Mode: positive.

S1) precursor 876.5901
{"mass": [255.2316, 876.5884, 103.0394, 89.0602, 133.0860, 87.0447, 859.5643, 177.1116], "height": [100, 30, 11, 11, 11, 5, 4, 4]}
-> Fragments with one fitting formula: 103.0394 C4H7O3+, 89.0602 C4H9O2+. No formula scored well. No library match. Observed at 453 s.

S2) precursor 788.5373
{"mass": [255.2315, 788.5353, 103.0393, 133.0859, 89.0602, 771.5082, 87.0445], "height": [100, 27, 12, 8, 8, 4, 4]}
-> Fragments with one fitting formula: 103.0393 C4H7O3+, 89.0602 C4H9O2+. No formula scored well. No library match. Observed at 453 s.

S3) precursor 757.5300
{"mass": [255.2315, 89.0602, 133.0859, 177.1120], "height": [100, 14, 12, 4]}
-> Fragments with one fitting formula: 89.0602 C4H9O2+. No formula scored well. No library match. Observed at 453 s.

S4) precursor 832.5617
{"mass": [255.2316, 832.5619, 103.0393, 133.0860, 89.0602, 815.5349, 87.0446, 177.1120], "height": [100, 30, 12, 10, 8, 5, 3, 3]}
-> Fragments with one fitting formula: 103.0393 C4H7O3+, 89.0602 C4H9O2+. No formula scored well. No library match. Observed at 454 s.

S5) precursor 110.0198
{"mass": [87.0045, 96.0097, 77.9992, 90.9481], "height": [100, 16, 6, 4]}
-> Probably not a sample metabolite as such: magnesium adduct ion, MgC2H4N3O+. Observed at 454 s.

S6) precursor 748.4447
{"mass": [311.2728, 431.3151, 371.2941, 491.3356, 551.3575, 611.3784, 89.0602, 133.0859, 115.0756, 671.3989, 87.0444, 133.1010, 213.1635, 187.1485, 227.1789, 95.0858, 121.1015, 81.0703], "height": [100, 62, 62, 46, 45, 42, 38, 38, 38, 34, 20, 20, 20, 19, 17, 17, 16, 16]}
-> Fragments with one fitting formula: 121.1015 C9H13+, 115.0756 C6H11O2+, 95.0858 C7H11+, 89.0602 C4H9O2+, 87.0444 C4H7O2+, 81.0703 C6H9+. No formula scored well. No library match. Observed at 454 s.

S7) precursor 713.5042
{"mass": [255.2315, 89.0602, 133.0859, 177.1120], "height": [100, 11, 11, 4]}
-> Fragments with one fitting formula: 89.0602 C4H9O2+. No formula scored well. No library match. Observed at 454 s.

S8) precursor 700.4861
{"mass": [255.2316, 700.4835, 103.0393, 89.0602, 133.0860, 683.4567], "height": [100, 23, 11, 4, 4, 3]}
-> Fragments with one fitting formula: 103.0393 C4H7O3+. No formula scored well. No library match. Observed at 455 s.

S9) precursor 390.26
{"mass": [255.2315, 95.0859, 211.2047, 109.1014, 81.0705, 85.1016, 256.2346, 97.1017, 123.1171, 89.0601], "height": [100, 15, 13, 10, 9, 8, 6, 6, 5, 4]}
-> Fragments with one fitting formula: 123.1171 C9H15+, 109.1014 C8H13+, 97.1017 C7H13+, 95.0859 C7H11+, 85.1016 C6H13+, 81.0705 C6H9+. No formula scored well. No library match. Observed at 456 s.

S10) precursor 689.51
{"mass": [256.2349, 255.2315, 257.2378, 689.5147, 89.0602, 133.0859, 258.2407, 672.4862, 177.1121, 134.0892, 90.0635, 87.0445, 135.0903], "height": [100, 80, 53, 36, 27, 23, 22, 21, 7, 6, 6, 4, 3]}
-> Fragments with one fitting formula: 89.0602 C4H9O2+. No formula scored well. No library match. Observed at 457 s.

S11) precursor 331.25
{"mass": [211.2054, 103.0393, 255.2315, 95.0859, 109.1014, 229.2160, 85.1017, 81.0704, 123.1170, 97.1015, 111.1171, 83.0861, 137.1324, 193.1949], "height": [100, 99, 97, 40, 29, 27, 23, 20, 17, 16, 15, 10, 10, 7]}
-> Fragments with one fitting formula: 137.1324 C10H17+, 123.1170 C9H15+, 111.1171 C8H15+, 109.1014 C8H13+, 103.0393 C4H7O3+, 97.1015 C7H13+, 95.0859 C7H11+, 85.1017 C6H13+, 83.0861 C6H11+, 81.0704 C6H9+. No formula scored well. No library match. Observed at 459 s.

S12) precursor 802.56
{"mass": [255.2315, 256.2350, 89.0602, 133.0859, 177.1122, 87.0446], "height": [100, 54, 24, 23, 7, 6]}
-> Tentative composition C40H81O15+. What was isolated is the M+1 isotope of that ion. Observed at 459 s.

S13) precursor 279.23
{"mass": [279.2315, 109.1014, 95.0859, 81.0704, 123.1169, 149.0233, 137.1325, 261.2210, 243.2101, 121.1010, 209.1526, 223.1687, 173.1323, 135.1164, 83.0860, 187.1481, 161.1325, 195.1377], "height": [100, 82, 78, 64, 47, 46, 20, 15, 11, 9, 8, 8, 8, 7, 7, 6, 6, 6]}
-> Fragments with one fitting formula: 161.1325 C12H17+, 137.1325 C10H17+, 135.1164 C10H15+, 123.1169 C9H15+, 121.1010 C9H13+, 83.0860 C6H11+. No formula scored well. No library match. Observed at 464 s.

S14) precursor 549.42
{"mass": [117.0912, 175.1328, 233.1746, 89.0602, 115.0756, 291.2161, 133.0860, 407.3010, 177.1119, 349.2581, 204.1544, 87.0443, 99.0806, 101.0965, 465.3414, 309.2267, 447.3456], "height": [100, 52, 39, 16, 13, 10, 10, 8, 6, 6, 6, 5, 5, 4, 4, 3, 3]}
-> Fragments with one fitting formula: 117.0912 C6H13O2+, 115.0756 C6H11O2+, 99.0806 C6H11O+, 89.0602 C4H9O2+, 87.0443 C4H7O2+. No formula scored well. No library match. Observed at 464 s.

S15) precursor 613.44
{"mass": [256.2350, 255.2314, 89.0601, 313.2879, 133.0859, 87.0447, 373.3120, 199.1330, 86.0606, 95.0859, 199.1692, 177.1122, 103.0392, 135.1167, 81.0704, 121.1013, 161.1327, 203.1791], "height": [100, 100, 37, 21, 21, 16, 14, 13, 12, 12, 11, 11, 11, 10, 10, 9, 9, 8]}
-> Fragments with one fitting formula: 161.1327 C12H17+, 135.1167 C10H15+, 121.1013 C9H13+, 103.0392 C4H7O3+, 95.0859 C7H11+, 89.0601 C4H9O2+, 87.0447 C4H7O2+, 86.0606 C4H8NO+, 81.0704 C6H9+. No formula scored well. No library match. Observed at 465 s.

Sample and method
Organism or sample type: Homo sapiens
Mass spectrometer: Q Exactive
Material: feces
Method: Q Exactive
Data set: AMG SeedGrant
Keywords: fecal, American gut, uk gut
